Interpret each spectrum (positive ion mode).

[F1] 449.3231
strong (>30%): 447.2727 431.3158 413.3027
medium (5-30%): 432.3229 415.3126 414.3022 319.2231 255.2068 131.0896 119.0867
Ion formula probably C27H45O5+. Likely class: Steroids and steroid derivatives. Estimated probability 0.82. It comes off at 294 s.
Peaks: 431.3158: C27H43O4+; 413.3027: C27H41O3+

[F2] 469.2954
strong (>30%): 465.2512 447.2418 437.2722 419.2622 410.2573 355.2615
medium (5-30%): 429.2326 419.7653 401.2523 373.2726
Ion formula probably C27H42NaO5+. Another ion of the same compound would help confirm this. Some main peaks are unassigned, so the spectrum may be mixed. It comes off at 303 s.

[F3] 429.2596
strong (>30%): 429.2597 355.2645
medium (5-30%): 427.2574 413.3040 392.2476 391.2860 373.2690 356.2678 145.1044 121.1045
Ion formula probably C24H38NaO5+. It comes off at 305 s.

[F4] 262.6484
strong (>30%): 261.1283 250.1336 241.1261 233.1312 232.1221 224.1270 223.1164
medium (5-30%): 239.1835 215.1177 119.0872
No confident match or formula. It comes off at 307 s.

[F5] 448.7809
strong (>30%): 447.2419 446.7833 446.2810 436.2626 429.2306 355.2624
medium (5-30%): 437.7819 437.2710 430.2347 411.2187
No annotation. It comes off at 310 s.

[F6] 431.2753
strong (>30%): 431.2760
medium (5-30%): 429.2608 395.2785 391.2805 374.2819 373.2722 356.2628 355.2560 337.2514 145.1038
Ion formula C24H40NaO5+; adduct and structure open. It comes off at 313 s.

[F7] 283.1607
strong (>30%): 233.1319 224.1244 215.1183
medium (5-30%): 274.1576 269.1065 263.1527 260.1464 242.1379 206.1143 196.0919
Ion formula probably C12H24N2NaO4+. A better scan would help confirm this. Some main peaks are unassigned, so the spectrum may be mixed. It comes off at 313 s.

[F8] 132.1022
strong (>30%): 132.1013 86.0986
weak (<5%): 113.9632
Ion formula probably C6H14NO2+. A better scan would help confirm this. It comes off at 314 s.

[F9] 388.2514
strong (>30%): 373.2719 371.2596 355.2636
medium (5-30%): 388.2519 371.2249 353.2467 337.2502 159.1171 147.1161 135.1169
Neutral losses: NH3 to 371.2249. Fragments with one fitting formula: 159.1171 C12H15+, 135.1169 C10H15+. It comes off at 320 s.

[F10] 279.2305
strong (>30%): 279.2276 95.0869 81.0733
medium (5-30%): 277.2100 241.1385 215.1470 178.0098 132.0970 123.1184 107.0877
Unknown. It comes off at 322 s.

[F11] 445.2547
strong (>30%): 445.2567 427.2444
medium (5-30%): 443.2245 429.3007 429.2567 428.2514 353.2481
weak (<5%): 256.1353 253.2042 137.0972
Ion formula probably C24H38NaO6+. Estimated probability 0.88. It comes off at 324 s.
Peaks: 445.2567: precursor; 428.2514: C24H37NaO5+•; 427.2444: C24H36NaO5+; 353.2481: C24H33O2+

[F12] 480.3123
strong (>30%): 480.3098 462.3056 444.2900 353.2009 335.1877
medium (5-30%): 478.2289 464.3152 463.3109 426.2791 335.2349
Neutral losses: 2 H2O to 444.2900, 3 H2O to 426.2791. It comes off at 325 s.

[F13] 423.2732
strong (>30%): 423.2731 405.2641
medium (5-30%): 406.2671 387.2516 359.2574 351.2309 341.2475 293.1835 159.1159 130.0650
Ion C24H39O6+, likely [M+H]+ of C24H38O6; structure open. Estimated probability 0.89. It comes off at 325 s.
Peaks: 423.2731: precursor; 405.2641: C24H37O5+; 387.2516: C24H35O4+; 359.2574: C23H35O3+; 351.2309: C24H31O2+; 341.2475: C23H33O2+; 159.1159: C12H15+

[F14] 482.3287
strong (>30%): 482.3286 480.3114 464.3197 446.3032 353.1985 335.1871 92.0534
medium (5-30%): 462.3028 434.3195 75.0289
Ion formula C27H48NO4S+; adduct and structure open. A better scan would help confirm this. It comes off at 327 s.

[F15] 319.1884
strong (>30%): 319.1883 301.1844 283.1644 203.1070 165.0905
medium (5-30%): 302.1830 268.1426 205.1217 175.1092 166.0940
Ion formula probably C19H27O4+. It comes off at 329 s.

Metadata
Sample origin: Mus musculus
Mass spectrometer: maXis
Sample: strain: FVB; extract: ethanol-water (9:1); antibiotics: none; treatment: high-fat diet; health: NASH driven HCC, TGFbRflox/flox; time: 5 months; material: feces; method: reverse phase C18, ESI positive, maXis Impact HD
Study: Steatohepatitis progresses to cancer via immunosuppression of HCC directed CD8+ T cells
